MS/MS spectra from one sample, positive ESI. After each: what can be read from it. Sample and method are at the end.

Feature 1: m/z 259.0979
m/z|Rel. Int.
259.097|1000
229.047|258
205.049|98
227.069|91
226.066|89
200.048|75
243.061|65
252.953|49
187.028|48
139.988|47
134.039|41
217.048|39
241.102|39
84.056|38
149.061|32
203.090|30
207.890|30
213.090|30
Tentative composition C15H15O4+. tR 11.4 min.

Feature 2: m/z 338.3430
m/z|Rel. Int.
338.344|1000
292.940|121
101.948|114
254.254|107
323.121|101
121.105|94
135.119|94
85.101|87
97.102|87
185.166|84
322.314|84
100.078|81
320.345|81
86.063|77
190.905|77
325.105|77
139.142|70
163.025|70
Tentative composition C22H44NO+. A better scan would help confirm this. tR 11.5 min.

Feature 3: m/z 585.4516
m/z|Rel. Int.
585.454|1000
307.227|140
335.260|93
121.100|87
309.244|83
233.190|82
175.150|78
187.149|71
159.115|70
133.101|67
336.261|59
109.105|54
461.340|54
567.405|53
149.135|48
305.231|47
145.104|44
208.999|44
Tentative composition C37H61O5+. Confidence 0.75. tR 11.5 min.
Annotated peaks: m/z 121.100 C9H13+; m/z 133.101 C10H13+; m/z 175.150 C13H19+; m/z 187.149 C14H19+; m/z 233.190 C16H25O+; m/z 305.231 C16H33O5+; m/z 307.227 C19H31O3+; m/z 309.244 C19H33O3+; m/z 335.260 C21H35O3+; m/z 585.454 precursor

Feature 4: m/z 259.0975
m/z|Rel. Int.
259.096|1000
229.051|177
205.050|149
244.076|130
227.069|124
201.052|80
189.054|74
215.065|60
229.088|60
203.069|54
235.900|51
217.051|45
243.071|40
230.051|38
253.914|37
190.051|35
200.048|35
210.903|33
Composition C15H15O4+; not identified further. tR 11.5 min.

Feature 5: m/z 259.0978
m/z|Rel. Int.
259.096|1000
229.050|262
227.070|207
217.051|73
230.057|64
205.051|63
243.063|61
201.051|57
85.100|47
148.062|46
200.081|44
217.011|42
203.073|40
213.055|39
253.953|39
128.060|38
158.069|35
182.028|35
Likely formula C15H14O4 ([M+H]+, ion C15H15O4+). Confidence 0.72. tR 11.5 min.
Structure candidates for C15H14O4 [M+H]+, most likely first: 4-methoxy-8,8-dimethylpyrano[2,3-f]chromen-2-one, COc1cc(=O)oc2c3c(ccc12)OC(C)(C)C=C3 (4%); Xanthoxyletin, COc1c2c(cc3oc(=O)ccc13)OC(C)(C)C=C2 (4%); 5-Methoxyseselin, COc1cc2c(c3oc(=O)ccc13)C=CC(C)(C)O2 (3%); not listed (89%)
Annotated peaks: m/z 205.051 C11H9O4+; m/z 213.055 C13H9O3+; m/z 217.051 C12H9O4+; m/z 227.070 C14H11O3+; m/z 229.050 C13H9O4+; m/z 259.096 precursor

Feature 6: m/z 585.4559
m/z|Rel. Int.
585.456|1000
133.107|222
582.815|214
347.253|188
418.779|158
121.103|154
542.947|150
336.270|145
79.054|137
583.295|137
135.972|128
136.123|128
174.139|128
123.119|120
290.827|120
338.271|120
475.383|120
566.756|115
Tentative composition C37H61O5+. A better scan would help confirm this. Some main peaks are unassigned, so the spectrum may be mixed. tR 11.5 min.

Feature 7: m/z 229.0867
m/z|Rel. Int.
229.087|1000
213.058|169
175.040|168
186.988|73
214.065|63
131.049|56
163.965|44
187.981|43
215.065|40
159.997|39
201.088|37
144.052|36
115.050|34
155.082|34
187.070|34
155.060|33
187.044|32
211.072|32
Composition C14H13O3+; not identified further. tR 11.6 min.

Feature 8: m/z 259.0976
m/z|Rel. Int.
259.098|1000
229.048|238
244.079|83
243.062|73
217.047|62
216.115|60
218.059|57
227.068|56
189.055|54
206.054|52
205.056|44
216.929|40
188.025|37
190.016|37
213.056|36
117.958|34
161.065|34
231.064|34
Tentative composition C15H15O4+. tR 11.6 min.

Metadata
Source: Citrus sinensis
Instrument: maXis 4G
Preparation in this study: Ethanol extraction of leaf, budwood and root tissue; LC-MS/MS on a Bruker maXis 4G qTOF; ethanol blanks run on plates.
Strain: Hamlin scion
Extract: ethanol
Material: Budwood
Genotype: rootstock Swingle
Disease rating: 3.5
Setting: orchard grove
Dataset: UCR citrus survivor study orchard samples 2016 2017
